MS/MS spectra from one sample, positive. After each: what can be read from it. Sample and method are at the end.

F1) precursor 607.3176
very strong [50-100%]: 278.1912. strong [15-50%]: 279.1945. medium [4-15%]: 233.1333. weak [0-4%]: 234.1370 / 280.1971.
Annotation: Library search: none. Formula candidates: C29H53O9P2+ (score 0.16, explains 100%). Elutes at 4.6 min.

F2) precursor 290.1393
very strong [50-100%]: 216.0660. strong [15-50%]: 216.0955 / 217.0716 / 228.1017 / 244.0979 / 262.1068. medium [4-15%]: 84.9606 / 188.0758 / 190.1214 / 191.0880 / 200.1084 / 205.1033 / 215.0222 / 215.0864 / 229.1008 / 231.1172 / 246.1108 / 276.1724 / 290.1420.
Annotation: Likely formula C16H19NO4 ([M+H]+, ion C16H20NO4+). Elutes at 3.6 min.
Peaks: 200.1084: C13H14NO+ loss of C3H6O3; 216.0660: C12H10NO3+ loss of C4H10O; 228.1017: C14H14NO2+ loss of C2H6O2; 244.0979: C14H14NO3+ loss of C2H6O; 262.1068: C14H16NO4+ loss of C2H4; 290.1420: precursor

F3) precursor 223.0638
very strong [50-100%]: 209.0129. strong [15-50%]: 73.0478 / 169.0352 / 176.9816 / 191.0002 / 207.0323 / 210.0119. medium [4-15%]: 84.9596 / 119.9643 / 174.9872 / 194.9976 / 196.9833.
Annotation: Reads as metal adduct ion. Elutes at 4.9 min.

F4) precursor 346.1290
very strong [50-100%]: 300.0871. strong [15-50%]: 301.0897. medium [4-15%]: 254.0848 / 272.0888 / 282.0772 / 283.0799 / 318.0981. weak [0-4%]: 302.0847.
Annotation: Likely formula C18H19NO6 ([M+H]+, ion C18H20NO6+). Elutes at 3.9 min.
Peaks: 282.0772: C16H12NO4+ loss of C2H8O2; 300.0871: C16H14NO5+ loss of C2H6O; 318.0981: C16H16NO6+ loss of C2H4

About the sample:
MS platform: impact
Preparation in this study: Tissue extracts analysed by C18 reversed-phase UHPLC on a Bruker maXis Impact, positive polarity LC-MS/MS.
Run type: standard
Material: standard mix
Method: C18 RP-UHPLC positive maXis Impact
Tags: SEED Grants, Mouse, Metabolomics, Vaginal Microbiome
